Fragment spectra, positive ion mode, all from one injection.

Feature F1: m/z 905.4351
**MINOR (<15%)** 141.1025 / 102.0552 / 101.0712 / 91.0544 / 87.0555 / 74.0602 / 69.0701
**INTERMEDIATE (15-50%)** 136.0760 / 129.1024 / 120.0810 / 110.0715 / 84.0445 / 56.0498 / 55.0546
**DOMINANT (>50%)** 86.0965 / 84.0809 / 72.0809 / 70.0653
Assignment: Small ions: 120.0810 C8H10N+, 102.0552 C4H8NO2+, 101.0712 C4H9N2O+, 91.0544 C7H7+, 87.0555 C3H7N2O+, 86.0965 C5H12N+, 84.0809 C5H10N+, 84.0445 C4H6NO+, 74.0602 C3H8NO+, 72.0809 C4H10N+, 70.0653 C4H8N+, 69.0701 C5H9+, 56.0498 C3H6N+, 55.0546 C4H7+. Commonly read as 120.0810 (phenylalanine immonium), 86.0965 (leucine or isoleucine immonium), 84.0809 (lysine or pipecolate immonium), though other structures fit. Formula: undetermined. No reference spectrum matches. tR 4.9 min.

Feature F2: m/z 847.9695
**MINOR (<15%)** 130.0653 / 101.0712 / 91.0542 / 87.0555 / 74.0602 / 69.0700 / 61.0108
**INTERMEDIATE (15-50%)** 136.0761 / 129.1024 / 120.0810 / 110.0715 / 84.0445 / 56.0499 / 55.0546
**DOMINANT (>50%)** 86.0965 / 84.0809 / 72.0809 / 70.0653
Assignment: Small ions: 130.0653 C9H8N+, 120.0810 C8H10N+, 101.0712 C4H9N2O+, 91.0542 C7H7+, 87.0555 C3H7N2O+, 86.0965 C5H12N+, 84.0809 C5H10N+, 84.0445 C4H6NO+, 74.0602 C3H8NO+, 72.0809 C4H10N+, 70.0653 C4H8N+, 69.0700 C5H9+, 56.0499 C3H6N+, 55.0546 C4H7+. Commonly read as 120.0810 (phenylalanine immonium), 86.0965 (leucine or isoleucine immonium), 84.0809 (lysine or pipecolate immonium), though other structures fit. Formula: undetermined. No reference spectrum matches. tR 4.9 min.

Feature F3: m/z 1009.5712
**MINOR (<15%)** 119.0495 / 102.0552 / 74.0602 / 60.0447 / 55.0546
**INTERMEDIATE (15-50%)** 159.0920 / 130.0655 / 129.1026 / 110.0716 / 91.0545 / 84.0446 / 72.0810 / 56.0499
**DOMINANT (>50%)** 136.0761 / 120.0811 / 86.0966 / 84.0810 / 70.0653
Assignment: Small ions: 159.0920 C10H11N2+, 130.0655 C9H8N+, 120.0811 C8H10N+, 102.0552 C4H8NO2+, 91.0545 C7H7+, 86.0966 C5H12N+, 84.0810 C5H10N+, 84.0446 C4H6NO+, 74.0602 C3H8NO+, 72.0810 C4H10N+, 70.0653 C4H8N+, 60.0447 C2H6NO+, 56.0499 C3H6N+, 55.0546 C4H7+. Commonly read as 159.0920 (tryptophan immonium), 130.0655 (indole methylene), 120.0811 (phenylalanine immonium), though other structures fit. Formula: undetermined. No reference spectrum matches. tR 4.9 min.

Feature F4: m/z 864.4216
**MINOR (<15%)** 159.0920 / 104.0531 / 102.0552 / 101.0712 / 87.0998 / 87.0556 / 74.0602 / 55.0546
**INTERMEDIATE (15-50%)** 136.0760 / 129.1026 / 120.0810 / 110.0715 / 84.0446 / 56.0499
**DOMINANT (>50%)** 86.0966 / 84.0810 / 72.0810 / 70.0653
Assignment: Small ions: 159.0920 C10H11N2+, 120.0810 C8H10N+, 102.0552 C4H8NO2+, 101.0712 C4H9N2O+, 87.0556 C3H7N2O+, 86.0966 C5H12N+, 84.0810 C5H10N+, 84.0446 C4H6NO+, 74.0602 C3H8NO+, 72.0810 C4H10N+, 70.0653 C4H8N+, 56.0499 C3H6N+, 55.0546 C4H7+. Commonly read as 120.0810 (phenylalanine immonium), 86.0966 (leucine or isoleucine immonium), 84.0810 (lysine or pipecolate immonium), though other structures fit. Formula: undetermined. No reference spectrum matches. tR 4.9 min.

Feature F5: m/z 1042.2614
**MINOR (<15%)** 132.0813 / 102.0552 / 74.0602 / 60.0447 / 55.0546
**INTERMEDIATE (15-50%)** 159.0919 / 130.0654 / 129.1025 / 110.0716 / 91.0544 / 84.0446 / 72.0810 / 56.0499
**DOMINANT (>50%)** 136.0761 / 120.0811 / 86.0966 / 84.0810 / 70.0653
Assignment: Small ions: 159.0919 C10H11N2+, 132.0813 C9H10N+, 130.0654 C9H8N+, 120.0811 C8H10N+, 102.0552 C4H8NO2+, 91.0544 C7H7+, 86.0966 C5H12N+, 84.0810 C5H10N+, 84.0446 C4H6NO+, 74.0602 C3H8NO+, 72.0810 C4H10N+, 70.0653 C4H8N+, 60.0447 C2H6NO+, 56.0499 C3H6N+, 55.0546 C4H7+. Commonly read as 159.0919 (tryptophan immonium), 130.0654 (indole methylene), 120.0811 (phenylalanine immonium), though other structures fit. Formula: undetermined. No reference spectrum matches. tR 4.9 min.

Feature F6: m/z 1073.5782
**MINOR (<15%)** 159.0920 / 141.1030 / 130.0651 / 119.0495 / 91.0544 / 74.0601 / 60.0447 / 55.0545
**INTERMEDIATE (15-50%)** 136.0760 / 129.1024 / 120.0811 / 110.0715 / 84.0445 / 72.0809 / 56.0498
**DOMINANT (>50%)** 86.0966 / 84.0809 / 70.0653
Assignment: Small ions: 159.0920 C10H11N2+, 141.1030 C7H13N2O+, 130.0651 C9H8N+, 120.0811 C8H10N+, 91.0544 C7H7+, 86.0966 C5H12N+, 84.0809 C5H10N+, 84.0445 C4H6NO+, 74.0601 C3H8NO+, 72.0809 C4H10N+, 70.0653 C4H8N+, 60.0447 C2H6NO+, 56.0498 C3H6N+, 55.0545 C4H7+. Commonly read as 120.0811 (phenylalanine immonium), 86.0966 (leucine or isoleucine immonium), 84.0809 (lysine or pipecolate immonium), though other structures fit. Formula: undetermined. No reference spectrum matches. tR 4.9 min.

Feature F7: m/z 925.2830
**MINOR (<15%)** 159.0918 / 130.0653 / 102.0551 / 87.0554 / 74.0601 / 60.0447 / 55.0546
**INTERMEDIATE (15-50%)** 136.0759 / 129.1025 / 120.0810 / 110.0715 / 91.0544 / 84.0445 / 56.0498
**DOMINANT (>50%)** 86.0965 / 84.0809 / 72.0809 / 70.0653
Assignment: Small ions: 159.0918 C10H11N2+, 130.0653 C9H8N+, 120.0810 C8H10N+, 102.0551 C4H8NO2+, 91.0544 C7H7+, 87.0554 C3H7N2O+, 86.0965 C5H12N+, 84.0809 C5H10N+, 84.0445 C4H6NO+, 74.0601 C3H8NO+, 72.0809 C4H10N+, 70.0653 C4H8N+, 60.0447 C2H6NO+, 56.0498 C3H6N+, 55.0546 C4H7+. Commonly read as 120.0810 (phenylalanine immonium), 91.0544 (benzyl or tropylium), 86.0965 (leucine or isoleucine immonium), though other structures fit. Formula: undetermined. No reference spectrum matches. tR 4.9 min.

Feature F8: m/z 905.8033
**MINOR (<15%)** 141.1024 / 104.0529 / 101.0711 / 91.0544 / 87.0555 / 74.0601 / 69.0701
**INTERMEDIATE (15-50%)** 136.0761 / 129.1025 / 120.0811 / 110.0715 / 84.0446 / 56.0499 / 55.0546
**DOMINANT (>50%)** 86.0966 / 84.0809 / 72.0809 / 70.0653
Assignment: Small ions: 120.0811 C8H10N+, 101.0711 C4H9N2O+, 91.0544 C7H7+, 87.0555 C3H7N2O+, 86.0966 C5H12N+, 84.0809 C5H10N+, 84.0446 C4H6NO+, 74.0601 C3H8NO+, 72.0809 C4H10N+, 70.0653 C4H8N+, 69.0701 C5H9+, 56.0499 C3H6N+, 55.0546 C4H7+. Commonly read as 120.0811 (phenylalanine immonium), 86.0966 (leucine or isoleucine immonium), 84.0809 (lysine or pipecolate immonium), though other structures fit. Formula: undetermined. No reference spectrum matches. tR 4.9 min.

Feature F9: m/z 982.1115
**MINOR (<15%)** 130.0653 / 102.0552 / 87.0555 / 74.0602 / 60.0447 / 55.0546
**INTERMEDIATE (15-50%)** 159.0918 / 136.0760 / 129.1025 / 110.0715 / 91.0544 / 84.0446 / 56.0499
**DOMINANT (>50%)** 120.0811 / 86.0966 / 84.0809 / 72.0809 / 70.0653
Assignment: Small ions: 159.0918 C10H11N2+, 130.0653 C9H8N+, 120.0811 C8H10N+, 102.0552 C4H8NO2+, 91.0544 C7H7+, 87.0555 C3H7N2O+, 86.0966 C5H12N+, 84.0809 C5H10N+, 84.0446 C4H6NO+, 74.0602 C3H8NO+, 72.0809 C4H10N+, 70.0653 C4H8N+, 60.0447 C2H6NO+, 56.0499 C3H6N+, 55.0546 C4H7+. Commonly read as 159.0918 (tryptophan immonium), 120.0811 (phenylalanine immonium), 91.0544 (benzyl or tropylium), though other structures fit. Formula: undetermined. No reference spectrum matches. tR 4.9 min.

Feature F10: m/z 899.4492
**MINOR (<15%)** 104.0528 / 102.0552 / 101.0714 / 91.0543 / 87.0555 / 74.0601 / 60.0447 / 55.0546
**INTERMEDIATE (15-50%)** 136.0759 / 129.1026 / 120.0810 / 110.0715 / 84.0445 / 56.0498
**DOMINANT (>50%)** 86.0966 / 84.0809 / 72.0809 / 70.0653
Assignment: Small ions: 120.0810 C8H10N+, 102.0552 C4H8NO2+, 101.0714 C4H9N2O+, 91.0543 C7H7+, 87.0555 C3H7N2O+, 86.0966 C5H12N+, 84.0809 C5H10N+, 84.0445 C4H6NO+, 74.0601 C3H8NO+, 72.0809 C4H10N+, 70.0653 C4H8N+, 60.0447 C2H6NO+, 56.0498 C3H6N+, 55.0546 C4H7+. Commonly read as 120.0810 (phenylalanine immonium), 86.0966 (leucine or isoleucine immonium), 84.0809 (lysine or pipecolate immonium), though other structures fit. Formula: undetermined. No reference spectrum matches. tR 4.9 min.

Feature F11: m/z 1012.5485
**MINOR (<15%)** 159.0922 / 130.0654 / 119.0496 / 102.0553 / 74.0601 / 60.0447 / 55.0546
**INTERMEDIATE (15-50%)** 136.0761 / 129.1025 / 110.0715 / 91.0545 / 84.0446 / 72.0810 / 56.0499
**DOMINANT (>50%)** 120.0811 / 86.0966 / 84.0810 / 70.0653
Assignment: Small ions: 130.0654 C9H8N+, 120.0811 C8H10N+, 102.0553 C4H8NO2+, 91.0545 C7H7+, 86.0966 C5H12N+, 84.0810 C5H10N+, 84.0446 C4H6NO+, 74.0601 C3H8NO+, 72.0810 C4H10N+, 70.0653 C4H8N+, 60.0447 C2H6NO+, 56.0499 C3H6N+, 55.0546 C4H7+. Commonly read as 120.0811 (phenylalanine immonium), 91.0545 (benzyl or tropylium), 86.0966 (leucine or isoleucine immonium), though other structures fit. Formula: undetermined. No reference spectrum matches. tR 4.9 min.

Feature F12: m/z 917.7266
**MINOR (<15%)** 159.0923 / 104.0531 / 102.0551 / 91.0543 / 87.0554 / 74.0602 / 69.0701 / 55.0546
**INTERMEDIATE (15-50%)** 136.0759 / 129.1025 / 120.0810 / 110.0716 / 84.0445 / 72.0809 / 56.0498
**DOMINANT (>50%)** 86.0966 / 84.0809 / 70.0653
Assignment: Small ions: 120.0810 C8H10N+, 102.0551 C4H8NO2+, 91.0543 C7H7+, 87.0554 C3H7N2O+, 86.0966 C5H12N+, 84.0809 C5H10N+, 84.0445 C4H6NO+, 74.0602 C3H8NO+, 72.0809 C4H10N+, 70.0653 C4H8N+, 69.0701 C5H9+, 56.0498 C3H6N+, 55.0546 C4H7+. Commonly read as 120.0810 (phenylalanine immonium), 86.0966 (leucine or isoleucine immonium), 84.0809 (lysine or pipecolate immonium), though other structures fit. Formula: undetermined. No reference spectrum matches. tR 4.9 min.

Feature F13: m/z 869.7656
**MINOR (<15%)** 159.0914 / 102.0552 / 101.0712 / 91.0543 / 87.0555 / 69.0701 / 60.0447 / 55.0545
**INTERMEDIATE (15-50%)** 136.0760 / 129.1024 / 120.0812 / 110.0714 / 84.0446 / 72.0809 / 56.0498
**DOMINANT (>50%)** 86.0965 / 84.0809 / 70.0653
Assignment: Small ions: 159.0914 C10H11N2+, 120.0812 C8H10N+, 102.0552 C4H8NO2+, 101.0712 C4H9N2O+, 91.0543 C7H7+, 87.0555 C3H7N2O+, 86.0965 C5H12N+, 84.0809 C5H10N+, 84.0446 C4H6NO+, 72.0809 C4H10N+, 70.0653 C4H8N+, 69.0701 C5H9+, 60.0447 C2H6NO+, 56.0498 C3H6N+, 55.0545 C4H7+. Commonly read as 120.0812 (phenylalanine immonium), 86.0965 (leucine or isoleucine immonium), 84.0809 (lysine or pipecolate immonium), though other structures fit. Formula: undetermined. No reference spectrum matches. tR 4.9 min.

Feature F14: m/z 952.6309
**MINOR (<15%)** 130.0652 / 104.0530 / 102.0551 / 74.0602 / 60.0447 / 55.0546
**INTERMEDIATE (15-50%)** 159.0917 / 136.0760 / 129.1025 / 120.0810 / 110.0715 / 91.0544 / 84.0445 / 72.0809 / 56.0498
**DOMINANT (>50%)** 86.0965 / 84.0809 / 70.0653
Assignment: Small ions: 159.0917 C10H11N2+, 130.0652 C9H8N+, 120.0810 C8H10N+, 102.0551 C4H8NO2+, 91.0544 C7H7+, 86.0965 C5H12N+, 84.0809 C5H10N+, 84.0445 C4H6NO+, 74.0602 C3H8NO+, 72.0809 C4H10N+, 70.0653 C4H8N+, 60.0447 C2H6NO+, 56.0498 C3H6N+, 55.0546 C4H7+. Commonly read as 159.0917 (tryptophan immonium), 120.0810 (phenylalanine immonium), 91.0544 (benzyl or tropylium), though other structures fit. Formula: undetermined. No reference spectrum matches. tR 4.9 min.

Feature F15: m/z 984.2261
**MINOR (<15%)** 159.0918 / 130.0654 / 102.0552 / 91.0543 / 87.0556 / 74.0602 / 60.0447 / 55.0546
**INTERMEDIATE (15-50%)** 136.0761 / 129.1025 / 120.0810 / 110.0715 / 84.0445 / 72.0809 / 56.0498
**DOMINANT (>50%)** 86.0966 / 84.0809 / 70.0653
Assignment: Small ions: 159.0918 C10H11N2+, 130.0654 C9H8N+, 120.0810 C8H10N+, 102.0552 C4H8NO2+, 91.0543 C7H7+, 87.0556 C3H7N2O+, 86.0966 C5H12N+, 84.0809 C5H10N+, 84.0445 C4H6NO+, 74.0602 C3H8NO+, 72.0809 C4H10N+, 70.0653 C4H8N+, 60.0447 C2H6NO+, 56.0498 C3H6N+, 55.0546 C4H7+. Commonly read as 120.0810 (phenylalanine immonium), 86.0966 (leucine or isoleucine immonium), 84.0809 (lysine or pipecolate immonium), though other structures fit. Formula: undetermined. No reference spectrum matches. tR 4.9 min.

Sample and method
Organism or sample type: Mus musculus
Instrument: Q Exactive
Sample: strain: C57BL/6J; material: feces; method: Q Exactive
Data set: Hyperglycemic Gut Antibiotic Resilience
MassIVE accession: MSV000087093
